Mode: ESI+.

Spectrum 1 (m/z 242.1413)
MAJOR (15 to 50%) at m/z 79.0537 [C6H7+] / 81.0706 [C6H9+] / 91.0550 [C7H7+] / 93.0705 [C7H9+] / 95.0844 [C7H11+] / 97.9677 / 115.9775 / 119.0876 / 131.0859 [C10H11+] / 133.1016 [C10H13+] / 145.1015 [C11H13+ (CH7NO4 lost)] / 146.1086 / 147.1138 / 157.1025 / 159.1196 / 169.0750 / 170.0775 / 171.1168 / 175.0301 / 196.0933 / 197.1055 / 199.0662 / 206.1163 [C12H16NO2+ (2 H2O lost)] / 215.1201 / 239.1785.
DOMINANT (over 50%) at m/z 105.0703 [C8H9+] / 107.0852 [C8H11+] / 224.1245 [C12H18NO3+ (H2O lost)].
Result: Ion formula probably C12H20NO4+. A better scan would help confirm this. Estimated probability 0.59. Observed at 5.5 min.

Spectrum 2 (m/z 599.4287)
TRACE (up to 4%) at m/z 89.0630 / 175.1476 / 337.2654 / 355.2654 / 359.1805 / 367.3385 / 375.2934 / 385.3468 / 386.3391 / 397.2740 / 413.2346 / 518.6971 / 550.3741 / 570.1849 / 596.3776.
MINOR (4 to 15%) at m/z 149.1311 [C11H17+] / 243.2128 / 275.2075 / 431.2457 / 433.2946 [C26H41O5+] / 450.2569 / 467.2656 / 551.3039.
MAJOR (15 to 50%) at m/z 358.2832 / 415.2849 [C26H39O4+] / 416.2843 / 449.2599.
DOMINANT (over 50%) at m/z 357.2791 [C24H37O2+].
Result: Ion formula probably C37H59O6+. Estimated probability 0.54. Observed at 6.2 min.
Candidates for C37H58O6 [M+H]+, with the chance of each: CC(CCC(=O)OCC(=O)OC1(C)C2CC3CC(C2)CC1C3)C1CCC2C3CCC4CC(O)CCC4(C)C3CC(O)C12C (14%); something else (86%)

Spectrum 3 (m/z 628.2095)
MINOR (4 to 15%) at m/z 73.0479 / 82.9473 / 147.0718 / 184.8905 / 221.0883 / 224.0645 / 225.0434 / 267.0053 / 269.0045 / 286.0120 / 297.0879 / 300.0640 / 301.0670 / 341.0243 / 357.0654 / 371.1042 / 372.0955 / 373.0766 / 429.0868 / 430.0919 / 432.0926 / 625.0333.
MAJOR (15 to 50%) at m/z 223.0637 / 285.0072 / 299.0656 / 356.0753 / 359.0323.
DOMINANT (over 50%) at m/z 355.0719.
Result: Likely siloxane background ion. A better scan would help confirm this. Estimated probability 0.89. Observed at 9.5 min.

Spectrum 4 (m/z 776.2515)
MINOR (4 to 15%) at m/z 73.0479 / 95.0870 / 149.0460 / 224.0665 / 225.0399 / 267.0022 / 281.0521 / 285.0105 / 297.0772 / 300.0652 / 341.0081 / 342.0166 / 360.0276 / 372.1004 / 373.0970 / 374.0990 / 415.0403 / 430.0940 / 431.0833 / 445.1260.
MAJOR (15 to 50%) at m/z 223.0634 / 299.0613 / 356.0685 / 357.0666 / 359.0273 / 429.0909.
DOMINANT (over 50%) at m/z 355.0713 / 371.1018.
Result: Likely siloxane background ion. Estimated probability 0.95. Observed at 10.7 min.

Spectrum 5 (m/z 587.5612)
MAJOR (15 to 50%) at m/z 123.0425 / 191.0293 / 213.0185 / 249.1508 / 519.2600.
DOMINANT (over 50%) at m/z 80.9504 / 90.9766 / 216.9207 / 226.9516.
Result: Likely inorganic or metal-containing ion. A better scan would help confirm this. Estimated probability 0.77. Observed at 11.2 min.

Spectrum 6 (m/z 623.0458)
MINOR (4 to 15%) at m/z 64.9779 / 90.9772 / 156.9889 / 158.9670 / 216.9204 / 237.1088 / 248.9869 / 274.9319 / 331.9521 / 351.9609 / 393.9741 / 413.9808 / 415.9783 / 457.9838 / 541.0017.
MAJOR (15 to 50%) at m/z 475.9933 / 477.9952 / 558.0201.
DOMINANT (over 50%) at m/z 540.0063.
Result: Likely inorganic or metal-containing ion. A better scan would help confirm this. Estimated probability 0.78. Observed at 11.7 min.

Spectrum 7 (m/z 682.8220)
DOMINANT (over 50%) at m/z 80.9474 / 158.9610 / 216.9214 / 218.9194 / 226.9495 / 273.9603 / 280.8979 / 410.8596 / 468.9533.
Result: Likely inorganic or metal-containing ion. Estimated probability 0.80. Observed at 11.9 min.

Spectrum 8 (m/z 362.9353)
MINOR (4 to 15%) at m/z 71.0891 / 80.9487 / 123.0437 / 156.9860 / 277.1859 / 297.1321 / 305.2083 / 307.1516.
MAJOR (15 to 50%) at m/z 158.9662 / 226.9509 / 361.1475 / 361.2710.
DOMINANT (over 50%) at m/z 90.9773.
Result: Likely inorganic or metal-containing ion. Estimated probability 0.80. Observed at 12.2 min.

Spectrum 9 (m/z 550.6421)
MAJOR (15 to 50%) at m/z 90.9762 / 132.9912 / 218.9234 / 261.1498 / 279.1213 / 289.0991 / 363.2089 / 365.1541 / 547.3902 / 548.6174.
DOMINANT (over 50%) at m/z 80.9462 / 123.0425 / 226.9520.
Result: Likely inorganic or metal-containing ion. A better scan would help confirm this. Estimated probability 0.70. Observed at 12.3 min.

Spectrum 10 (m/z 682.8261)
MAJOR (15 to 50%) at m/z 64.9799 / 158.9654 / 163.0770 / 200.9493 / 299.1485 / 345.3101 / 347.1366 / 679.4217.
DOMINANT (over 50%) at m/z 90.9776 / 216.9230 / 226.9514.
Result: Likely inorganic or metal-containing ion. A better scan would help confirm this. Estimated probability 0.77. Observed at 12.6 min.

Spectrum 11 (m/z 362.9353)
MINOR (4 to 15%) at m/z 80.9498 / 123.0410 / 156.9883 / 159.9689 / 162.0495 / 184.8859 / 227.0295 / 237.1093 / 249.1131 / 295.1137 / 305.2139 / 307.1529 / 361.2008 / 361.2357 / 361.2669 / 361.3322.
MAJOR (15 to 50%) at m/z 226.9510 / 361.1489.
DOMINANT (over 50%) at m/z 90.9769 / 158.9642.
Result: Likely inorganic or metal-containing ion. Estimated probability 0.80. Observed at 12.7 min.

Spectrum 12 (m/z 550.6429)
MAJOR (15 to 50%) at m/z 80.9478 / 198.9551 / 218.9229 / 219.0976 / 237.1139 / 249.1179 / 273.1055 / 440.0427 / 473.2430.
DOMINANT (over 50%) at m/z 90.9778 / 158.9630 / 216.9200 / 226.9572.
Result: Likely inorganic or metal-containing ion. A better scan would help confirm this. Estimated probability 0.65. Observed at 12.8 min.

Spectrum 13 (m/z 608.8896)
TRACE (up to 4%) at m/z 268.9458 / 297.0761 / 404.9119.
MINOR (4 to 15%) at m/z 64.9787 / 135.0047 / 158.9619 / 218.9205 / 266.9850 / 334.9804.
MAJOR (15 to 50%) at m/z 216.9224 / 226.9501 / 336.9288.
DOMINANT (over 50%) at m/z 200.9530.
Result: Likely inorganic or metal-containing ion. Estimated probability 0.80. Observed at 13.1 min.

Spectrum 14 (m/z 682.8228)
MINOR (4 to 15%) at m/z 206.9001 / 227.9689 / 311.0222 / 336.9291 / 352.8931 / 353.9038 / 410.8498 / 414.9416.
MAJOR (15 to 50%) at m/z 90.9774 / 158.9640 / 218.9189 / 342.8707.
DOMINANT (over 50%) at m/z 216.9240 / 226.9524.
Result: Likely inorganic or metal-containing ion. Estimated probability 0.80. Observed at 13.1 min.

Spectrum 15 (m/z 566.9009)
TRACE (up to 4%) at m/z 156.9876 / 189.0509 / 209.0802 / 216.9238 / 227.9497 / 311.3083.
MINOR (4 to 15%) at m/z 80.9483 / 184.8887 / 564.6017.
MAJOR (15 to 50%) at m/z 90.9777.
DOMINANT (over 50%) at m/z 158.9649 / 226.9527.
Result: Likely inorganic or metal-containing ion. Estimated probability 0.80. Observed at 13.1 min.

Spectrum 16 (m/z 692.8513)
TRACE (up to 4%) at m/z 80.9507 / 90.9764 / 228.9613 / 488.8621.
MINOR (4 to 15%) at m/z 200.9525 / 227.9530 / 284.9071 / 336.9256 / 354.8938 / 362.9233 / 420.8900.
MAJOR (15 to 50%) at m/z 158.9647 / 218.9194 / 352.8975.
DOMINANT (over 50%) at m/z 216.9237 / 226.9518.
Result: Likely inorganic or metal-containing ion. Estimated probability 0.80. Observed at 13.1 min.

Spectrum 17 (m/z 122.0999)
TRACE (up to 4%) at m/z 81.0329 / 93.0570 / 108.0776 / 110.0608 / 119.0704.
MINOR (4 to 15%) at m/z 65.0396 [C5H5+ (C3H7N lost)] / 78.0339 [C5H4N+ (C3H8 lost)] / 80.0518 / 91.0514 / 92.0503 [C6H6N+ (C2H6 lost)] / 93.0705 [C7H9+ (CH3N lost)] / 94.0641 [C6H8N+ (C2H4 lost)] / 95.0493 / 105.0467.
MAJOR (15 to 50%) at m/z 77.0399 [C6H5+ (C2H7N lost)] / 79.0549 [C6H7+ (C2H5N lost)] / 107.0733 / 120.0816.
DOMINANT (over 50%) at m/z 106.0655 [C7H8N+ (CH4 lost)] / 122.0969 [C8H12N+ precursor].
Result: C8H12N+; most likely C8H11N as [M+H]+. No structure assigned. Estimated probability 0.88. Observed at 13.2 min.
Candidates for C8H11N [M+H]+, with the chance of each: 2,4,6-Trimethylpyridine, Cc1cc(C)nc(C)c1 (25%); 2,4-Dimethylaniline, Cc1ccc(N)c(C)c1 (7%); N,N-Dimethylaniline, CN(C)c1ccccc1 (4%); something else (64%)

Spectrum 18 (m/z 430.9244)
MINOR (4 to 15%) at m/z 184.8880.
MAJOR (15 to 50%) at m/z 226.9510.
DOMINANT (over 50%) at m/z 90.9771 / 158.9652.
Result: Likely inorganic or metal-containing ion. Estimated probability 0.80. Observed at 13.2 min.

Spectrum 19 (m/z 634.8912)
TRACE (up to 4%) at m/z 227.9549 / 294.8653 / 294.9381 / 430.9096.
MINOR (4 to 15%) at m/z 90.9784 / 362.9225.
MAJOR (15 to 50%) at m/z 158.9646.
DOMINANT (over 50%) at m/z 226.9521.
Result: Likely inorganic or metal-containing ion. Estimated probability 0.80. Observed at 13.2 min.

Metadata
Sample origin: Homo sapiens
Mass spectrometer: maXis
Preparation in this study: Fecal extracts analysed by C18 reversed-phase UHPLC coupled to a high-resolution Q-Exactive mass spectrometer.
Sample metadata: clinical group: Crohn's disease; material: feces
Data set: IBD Severity Part 2 Human Samples
